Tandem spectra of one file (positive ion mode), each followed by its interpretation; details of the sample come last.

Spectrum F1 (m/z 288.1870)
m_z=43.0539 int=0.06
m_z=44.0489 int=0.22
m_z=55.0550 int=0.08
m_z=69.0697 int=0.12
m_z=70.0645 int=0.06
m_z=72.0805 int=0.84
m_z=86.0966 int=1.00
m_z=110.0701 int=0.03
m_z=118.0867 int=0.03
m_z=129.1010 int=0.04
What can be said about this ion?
Low-mass fragments fit 86.0966 C5H12N+, 72.0805 C4H10N+, 70.0645 C4H8N+, 69.0697 C5H9+, 55.0550 C4H7+, 44.0489 C2H6N+, 43.0539 C3H7+. Commonly read as 86.0966 (leucine or isoleucine immonium), though other structures fit. No formula scored well. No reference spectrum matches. tR 2.1 min.

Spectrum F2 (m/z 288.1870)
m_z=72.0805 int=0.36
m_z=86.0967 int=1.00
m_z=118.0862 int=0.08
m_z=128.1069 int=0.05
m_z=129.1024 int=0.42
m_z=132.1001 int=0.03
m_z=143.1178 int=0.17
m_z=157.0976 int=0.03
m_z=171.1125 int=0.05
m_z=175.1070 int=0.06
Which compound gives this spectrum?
Low-mass fragments fit 129.1024 C6H13N2O+, 86.0967 C5H12N+, 72.0805 C4H10N+. Commonly read as 86.0967 (leucine or isoleucine immonium), though other structures fit. No formula scored well. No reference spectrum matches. tR 2.1 min.

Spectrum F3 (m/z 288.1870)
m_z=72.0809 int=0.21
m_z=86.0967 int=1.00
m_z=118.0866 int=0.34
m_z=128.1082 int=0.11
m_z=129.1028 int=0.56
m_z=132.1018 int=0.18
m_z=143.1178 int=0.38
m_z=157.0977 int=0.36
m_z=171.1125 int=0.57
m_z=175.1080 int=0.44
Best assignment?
Low-mass fragments fit 129.1028 C6H13N2O+, 86.0967 C5H12N+, 72.0809 C4H10N+. Commonly read as 86.0967 (leucine or isoleucine immonium), though other structures fit. No formula scored well. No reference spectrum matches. tR 2.1 min.

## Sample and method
Source: Penicillium atrosanguineum
Acquired on: 6545 Q-TOF LC/MS
Study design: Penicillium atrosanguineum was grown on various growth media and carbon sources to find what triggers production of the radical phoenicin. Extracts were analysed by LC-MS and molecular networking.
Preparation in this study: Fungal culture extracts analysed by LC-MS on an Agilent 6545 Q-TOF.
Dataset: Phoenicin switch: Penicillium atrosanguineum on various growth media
